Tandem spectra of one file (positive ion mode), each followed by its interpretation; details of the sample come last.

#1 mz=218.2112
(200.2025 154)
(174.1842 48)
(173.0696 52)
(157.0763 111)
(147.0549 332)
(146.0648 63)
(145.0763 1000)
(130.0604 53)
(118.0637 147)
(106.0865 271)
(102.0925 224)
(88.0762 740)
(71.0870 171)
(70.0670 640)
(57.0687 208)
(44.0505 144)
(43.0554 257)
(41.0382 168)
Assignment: Ion C12H28NO2+, likely [M+H]+ of C12H27NO2; structure open. Retention 1.3 min.

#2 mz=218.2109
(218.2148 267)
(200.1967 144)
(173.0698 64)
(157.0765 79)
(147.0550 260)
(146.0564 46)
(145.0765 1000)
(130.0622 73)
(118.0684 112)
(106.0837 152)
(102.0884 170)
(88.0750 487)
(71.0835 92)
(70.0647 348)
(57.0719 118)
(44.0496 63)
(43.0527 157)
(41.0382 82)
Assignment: Best ion formula, uncertain: C12H28NO2+. A better scan would help confirm this. Some main peaks are unassigned, so the spectrum may be mixed. Retention 1.3 min.

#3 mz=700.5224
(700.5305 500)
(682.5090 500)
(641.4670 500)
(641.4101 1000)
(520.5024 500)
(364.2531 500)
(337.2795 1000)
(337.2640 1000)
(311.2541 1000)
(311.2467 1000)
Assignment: Ion C39H75NO7P+, likely [M+H]+ of C39H74NO7P; structure open. Retention 1.2 min.

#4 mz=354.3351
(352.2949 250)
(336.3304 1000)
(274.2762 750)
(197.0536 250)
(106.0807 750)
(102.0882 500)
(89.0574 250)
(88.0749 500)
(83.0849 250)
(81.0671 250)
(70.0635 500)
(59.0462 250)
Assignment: Low-mass fragments fit 88.0749 C4H10NO+, 83.0849 C6H11+. No confident formula. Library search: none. Retention 1.1 min.

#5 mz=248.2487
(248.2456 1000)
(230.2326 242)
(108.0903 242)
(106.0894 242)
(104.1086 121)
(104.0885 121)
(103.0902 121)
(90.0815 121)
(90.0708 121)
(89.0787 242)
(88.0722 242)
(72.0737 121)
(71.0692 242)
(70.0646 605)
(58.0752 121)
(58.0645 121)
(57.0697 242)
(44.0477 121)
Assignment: Best ion formula, uncertain: C14H32NO2+. The selected precursor is its M+2 isotope peak. Retention 1.3 min.

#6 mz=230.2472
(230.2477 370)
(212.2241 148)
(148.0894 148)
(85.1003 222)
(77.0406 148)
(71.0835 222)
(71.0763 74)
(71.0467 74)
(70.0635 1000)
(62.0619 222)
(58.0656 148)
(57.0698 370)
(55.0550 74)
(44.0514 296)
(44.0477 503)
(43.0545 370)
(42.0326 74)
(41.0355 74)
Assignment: Ion formula C14H32NO+; adduct and structure open. Some main peaks are unassigned, so the spectrum may be mixed. Retention 1.2 min.

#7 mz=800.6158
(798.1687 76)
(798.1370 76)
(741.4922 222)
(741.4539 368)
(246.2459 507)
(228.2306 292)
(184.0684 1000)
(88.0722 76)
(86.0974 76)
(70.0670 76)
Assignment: Best ion formula, uncertain: C45H87NO8P+. The spectrum may be mixed. Retention 1.3 min.

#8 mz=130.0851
(70.0647 1000) C4H8N+ (loss of C2H4O2)
Assignment: Best ion formula, uncertain: C6H12NO2+. Confidence 0.88. Retention 1.1 min.
Candidates for C6H11NO2 [M+H]+, with the chance of each: O=C(O)CC1CCCN1 9%; Methyl D-prolinate, COC(=O)C1CCCN1 6%; none of these 85%

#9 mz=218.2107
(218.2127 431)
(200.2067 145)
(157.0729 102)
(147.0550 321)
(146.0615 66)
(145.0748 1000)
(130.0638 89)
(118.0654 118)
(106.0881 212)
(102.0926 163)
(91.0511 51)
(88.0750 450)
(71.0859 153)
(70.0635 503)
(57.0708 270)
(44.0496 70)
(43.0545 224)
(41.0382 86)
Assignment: Ion C12H28NO2+, likely [M+H]+ of C12H27NO2; structure open. Retention 1.3 min.

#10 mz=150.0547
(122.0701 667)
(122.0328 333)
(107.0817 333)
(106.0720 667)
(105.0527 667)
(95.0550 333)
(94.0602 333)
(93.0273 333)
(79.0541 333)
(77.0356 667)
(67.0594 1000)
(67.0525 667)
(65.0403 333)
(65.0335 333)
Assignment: Ion formula C8H8NO2+; adduct and structure open. A better scan would help confirm this. Some main peaks are unassigned, so the spectrum may be mixed. Retention 1.3 min.

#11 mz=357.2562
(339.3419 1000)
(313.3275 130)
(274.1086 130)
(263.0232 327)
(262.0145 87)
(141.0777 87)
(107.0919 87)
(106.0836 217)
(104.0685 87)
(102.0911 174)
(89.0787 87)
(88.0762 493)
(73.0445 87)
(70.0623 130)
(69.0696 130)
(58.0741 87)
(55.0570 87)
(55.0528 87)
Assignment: Low-mass fragments fit 88.0762 C4H10NO+, 69.0696 C5H9+, 55.0528 C4H7+. No confident formula. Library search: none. The spectrum may be mixed. Retention 1.1 min.

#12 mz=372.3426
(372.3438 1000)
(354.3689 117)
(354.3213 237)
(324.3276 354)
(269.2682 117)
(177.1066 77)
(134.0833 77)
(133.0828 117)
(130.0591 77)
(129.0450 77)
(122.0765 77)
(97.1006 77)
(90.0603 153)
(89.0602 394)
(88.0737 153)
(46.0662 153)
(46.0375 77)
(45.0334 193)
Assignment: Low-mass fragments fit 97.1006 C7H13+, 89.0602 C4H9O2+, 46.0662 C2H8N+, 45.0334 C2H5O+. Commonly read as 89.0602 (polyethylene glycol unit), though other structures fit. No confident formula. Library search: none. The spectrum may be mixed. Retention 1.2 min.

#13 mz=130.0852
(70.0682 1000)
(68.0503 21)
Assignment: Ion formula C6H12NO2+; adduct and structure open. A better scan would help confirm this. Some main peaks are unassigned, so the spectrum may be mixed. Retention 1.2 min.

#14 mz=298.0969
(255.0804 27)
(145.0341 27)
(136.0674 1000)
(119.0369 27)
(116.0524 27)
(97.0271 27)
(88.0248 27)
(87.0440 40) C4H7O2+
(75.0250 27)
(61.0102 86) C2H5S+
(59.0495 27)
(57.0719 27)
Assignment: [M+H]+ of C11H15N5O3S, probably 5'-methylthioadenosine, CSCC1OC(n2cnc3c(N)ncnc32)C(O)C1O. Class: 5'-deoxyribonucleosides. A better scan would help confirm this. Confidence 0.89. Retention 1.3 min.
Candidates for C11H15N5O3S [M+H]+, with the chance of each: 5'-methylthioadenosine, CSCC1OC(n2cnc3c(N)ncnc32)C(O)C1O 89%; none of these 11%

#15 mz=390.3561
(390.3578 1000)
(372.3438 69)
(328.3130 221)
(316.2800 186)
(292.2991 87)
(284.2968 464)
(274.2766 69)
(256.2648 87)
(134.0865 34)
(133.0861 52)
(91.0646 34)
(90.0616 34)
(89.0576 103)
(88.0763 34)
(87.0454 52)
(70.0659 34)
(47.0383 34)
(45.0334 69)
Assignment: Precursor loses H2O to 372.3438. Low-mass fragments fit 88.0763 C4H10NO+, 70.0659 C4H8N+, 45.0334 C2H5O+. No confident formula. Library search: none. Retention 1.2 min.

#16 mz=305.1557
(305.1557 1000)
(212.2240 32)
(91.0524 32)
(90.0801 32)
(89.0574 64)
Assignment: Best ion formula, uncertain: C12H26NaO7+. Another ion of the same compound would help confirm this. Retention 1.1 min.

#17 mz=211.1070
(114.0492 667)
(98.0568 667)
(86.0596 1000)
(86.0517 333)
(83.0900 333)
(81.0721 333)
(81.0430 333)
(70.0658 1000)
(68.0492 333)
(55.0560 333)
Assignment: Best ion formula, uncertain: C10H15N2O3+. Retention 1.2 min.

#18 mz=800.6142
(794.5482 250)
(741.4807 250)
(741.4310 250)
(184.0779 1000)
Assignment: Best ion formula, uncertain: C45H87NO8P+. Retention 1.3 min.

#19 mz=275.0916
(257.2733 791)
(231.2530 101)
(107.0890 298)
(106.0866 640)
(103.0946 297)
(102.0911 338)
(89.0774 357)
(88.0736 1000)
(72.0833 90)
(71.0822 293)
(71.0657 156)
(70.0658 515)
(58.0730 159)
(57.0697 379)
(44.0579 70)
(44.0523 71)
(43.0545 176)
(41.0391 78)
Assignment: Low-mass fragments fit 106.0866 C4H12NO2+, 70.0658 C4H8N+, 57.0697 C4H9+, 43.0545 C3H7+, 41.0391 C3H5+. Commonly read as 70.0658 (proline immonium), though other structures fit. No confident formula. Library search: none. Retention 1.1 min.

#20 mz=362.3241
(362.3274 1000) C20H44NO4+ precursor
(344.3199 85)
(300.2905 585) C18H38NO2+ (loss of C2H6O2)
(256.2623 735) C16H34NO+
(212.2384 16)
(146.1141 41)
(132.1005 58) C6H14NO2+
(102.0911 44) C5H12NO+
(88.0736 74)
(70.0658 47) C4H8N+
(45.0343 18)
Assignment: Tentatively CCCCCCCCCCCCN(CCOCCO)CCOCCO or a related isomer (C20H43NO4, [M+H]+). Class: Organonitrogen compounds. Confidence 0.52. Retention 1.3 min.
Candidates for C20H43NO4 [M+H]+, with the chance of each: CCCCCCCCCCCCN(CCOCCO)CCOCCO 36%; none of these 64%

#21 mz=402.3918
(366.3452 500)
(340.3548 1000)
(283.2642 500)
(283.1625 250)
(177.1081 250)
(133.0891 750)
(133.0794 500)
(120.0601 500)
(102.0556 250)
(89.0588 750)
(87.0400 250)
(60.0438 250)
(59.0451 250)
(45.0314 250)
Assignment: Low-mass fragments fit 102.0556 C4H8NO2+, 89.0588 C4H9O2+, 60.0438 C2H6NO+. Commonly read as 89.0588 (polyethylene glycol unit), though other structures fit. No confident formula. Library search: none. Retention 1.1 min.

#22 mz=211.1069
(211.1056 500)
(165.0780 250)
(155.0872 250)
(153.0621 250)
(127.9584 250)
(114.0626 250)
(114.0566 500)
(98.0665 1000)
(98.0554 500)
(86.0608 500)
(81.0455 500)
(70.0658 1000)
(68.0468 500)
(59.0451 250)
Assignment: Ion formula C10H15N2O3+; adduct and structure open. A better scan would help confirm this. Retention 1.2 min.

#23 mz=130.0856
(70.0647 1000) C4H8N+ (loss of C2H4O2)
Assignment: Best ion formula, uncertain: C6H12NO2+. Confidence 0.88. Retention 1.2 min.
Candidates for C6H11NO2 [M+H]+, with the chance of each: O=C(O)CC1CCCN1 9%; Methyl D-prolinate, COC(=O)C1CCCN1 6%; none of these 85%

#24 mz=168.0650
(150.0538 683) C8H8NO2+ (loss of H2O)
(122.0592 413) C7H8NO+ (loss of CH2O2)
(106.0619 157)
(104.0455 39)
(95.0441 78)
(94.0616 1000)
(93.0599 78)
(81.0392 39)
(79.0578 118)
(77.0393 157) C6H5+ (loss of C2H5NO3)
(77.0319 78)
(68.0480 39)
(67.0547 623) C5H7+
(65.0414 196)
(65.0369 78)
(53.0405 78)
(45.0324 78) C2H5O+
(41.0409 118)
Assignment: Ion C8H10NO3+, likely [M+H]+ of C8H9NO3; structure open. Class: Pyridines and derivatives. A better scan would help confirm this. Confidence 0.93. Retention 1.3 min.
Candidates for C8H9NO3 [M+H]+, with the chance of each: Pyridoxal, Cc1ncc(CO)c(C=O)c1O 13%; none of these 87%

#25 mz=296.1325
(164.0973 500)
(150.0796 1000)
(150.0607 500)
(149.0228 500) C8H5O3+
(101.0530 500)
(95.0824 500)
(83.0567 500)
(82.0519 1000)
Assignment: Tentatively n6-ethyladenosine, CCNc1ncnc2c1ncn2C1OC(CO)C(O)C1O or a related isomer (C12H17N5O4, [M+H]+). A better scan would help confirm this. Confidence 0.51. The spectrum may be mixed. Retention 1.1 min.
Candidates for C12H17N5O4 [M+H]+, with the chance of each: N6,N6-Dimethyladenosine, CN(C)c1ncnc2c1ncn2C1OC(CO)C(O)C1O 7%; n6-ethyladenosine, CCNc1ncnc2c1ncn2C1OC(CO)C(O)C1O 3%; none of these 90%

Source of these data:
Organism: Homo sapiens
Acquired on: ABI Sciex 6600 TripleTOF
Run details: genotype: wild type; material: Cultured cells; strain: PLC/PRF/5 (PLC) hepatocellular carcinoma cell line; chromatography: HILIC; ACQUITY UPLC BEH Amide (100 x 2.1mm,1.7um)
Title: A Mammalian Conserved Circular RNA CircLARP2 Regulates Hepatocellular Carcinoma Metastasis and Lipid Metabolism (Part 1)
